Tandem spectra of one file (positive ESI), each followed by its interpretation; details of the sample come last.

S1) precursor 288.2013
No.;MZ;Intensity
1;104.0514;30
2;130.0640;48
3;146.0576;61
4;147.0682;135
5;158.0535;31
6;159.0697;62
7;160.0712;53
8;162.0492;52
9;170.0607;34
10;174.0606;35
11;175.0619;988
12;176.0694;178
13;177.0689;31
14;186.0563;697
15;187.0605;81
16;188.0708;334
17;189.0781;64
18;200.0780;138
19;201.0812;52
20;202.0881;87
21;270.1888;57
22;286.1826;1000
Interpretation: Reads as calcium adduct ion (CaC17H30N+). (p = 0.56). Eluted at 7.3 min.

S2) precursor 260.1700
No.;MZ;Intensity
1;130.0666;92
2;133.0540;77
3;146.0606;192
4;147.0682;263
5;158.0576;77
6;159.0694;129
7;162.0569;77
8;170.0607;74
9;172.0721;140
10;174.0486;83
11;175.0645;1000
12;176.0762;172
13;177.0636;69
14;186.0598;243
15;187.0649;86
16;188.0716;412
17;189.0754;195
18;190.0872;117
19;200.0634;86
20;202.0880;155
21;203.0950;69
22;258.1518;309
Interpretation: Reads as calcium adduct ion (CaC15H26N+). A better scan would help confirm this. (p = 0.60). Eluted at 7.3 min.

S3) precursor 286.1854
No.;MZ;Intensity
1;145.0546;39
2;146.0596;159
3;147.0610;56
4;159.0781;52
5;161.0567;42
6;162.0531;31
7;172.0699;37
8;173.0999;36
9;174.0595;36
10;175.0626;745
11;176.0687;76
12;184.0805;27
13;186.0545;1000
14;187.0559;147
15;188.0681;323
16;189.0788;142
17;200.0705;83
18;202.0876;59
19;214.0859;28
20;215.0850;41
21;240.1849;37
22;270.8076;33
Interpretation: Reads as calcium adduct ion (CaC15H29NNa+). (p = 0.79). Eluted at 7.3 min.

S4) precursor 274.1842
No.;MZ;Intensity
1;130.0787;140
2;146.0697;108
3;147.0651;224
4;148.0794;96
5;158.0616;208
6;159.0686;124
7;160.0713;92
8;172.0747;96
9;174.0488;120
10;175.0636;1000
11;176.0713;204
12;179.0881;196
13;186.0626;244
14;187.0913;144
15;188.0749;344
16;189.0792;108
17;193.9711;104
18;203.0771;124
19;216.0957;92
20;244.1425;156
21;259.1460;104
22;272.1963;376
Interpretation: Reads as calcium adduct ion (CaC16H28N+). A better scan would help confirm this. (p = 0.65). Eluted at 7.3 min.

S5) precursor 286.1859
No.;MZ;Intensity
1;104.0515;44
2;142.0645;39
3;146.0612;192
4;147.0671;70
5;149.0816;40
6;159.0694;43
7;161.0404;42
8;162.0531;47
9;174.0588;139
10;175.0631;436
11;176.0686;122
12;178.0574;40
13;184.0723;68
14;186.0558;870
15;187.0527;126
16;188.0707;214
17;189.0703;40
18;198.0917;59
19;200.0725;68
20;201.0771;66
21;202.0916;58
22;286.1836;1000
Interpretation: Reads as calcium adduct ion (CaC15H29NNa+). (p = 0.79). Eluted at 7.3 min.

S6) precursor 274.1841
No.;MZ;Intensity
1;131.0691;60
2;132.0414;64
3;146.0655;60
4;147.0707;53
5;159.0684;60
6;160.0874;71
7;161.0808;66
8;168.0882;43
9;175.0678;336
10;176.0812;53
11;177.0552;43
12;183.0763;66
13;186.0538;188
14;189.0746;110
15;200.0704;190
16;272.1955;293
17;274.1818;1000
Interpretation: Reads as calcium adduct ion (CaC16H28N+). A better scan would help confirm this. (p = 0.64). Eluted at 7.3 min.

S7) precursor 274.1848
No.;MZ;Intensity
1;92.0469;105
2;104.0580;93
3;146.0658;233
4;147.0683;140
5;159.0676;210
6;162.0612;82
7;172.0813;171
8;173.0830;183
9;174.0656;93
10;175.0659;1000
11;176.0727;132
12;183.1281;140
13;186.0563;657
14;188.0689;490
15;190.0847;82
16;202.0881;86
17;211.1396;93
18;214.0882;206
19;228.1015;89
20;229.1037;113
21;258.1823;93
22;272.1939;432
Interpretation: Reads as calcium adduct ion (CaC16H28N+). (p = 0.61). Eluted at 7.4 min.

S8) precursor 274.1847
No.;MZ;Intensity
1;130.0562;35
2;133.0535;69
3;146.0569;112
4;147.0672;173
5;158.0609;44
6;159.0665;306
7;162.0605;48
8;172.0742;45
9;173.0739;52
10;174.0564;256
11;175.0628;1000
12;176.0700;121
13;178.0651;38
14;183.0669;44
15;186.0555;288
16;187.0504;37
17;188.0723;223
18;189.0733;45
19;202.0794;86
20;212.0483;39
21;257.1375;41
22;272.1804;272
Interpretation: Reads as calcium adduct ion (CaC16H28N+). A better scan would help confirm this. (p = 0.55). Eluted at 7.4 min.

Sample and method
Organism: Pseudomonas aeruginosa
Instrument: microTOF LC
Run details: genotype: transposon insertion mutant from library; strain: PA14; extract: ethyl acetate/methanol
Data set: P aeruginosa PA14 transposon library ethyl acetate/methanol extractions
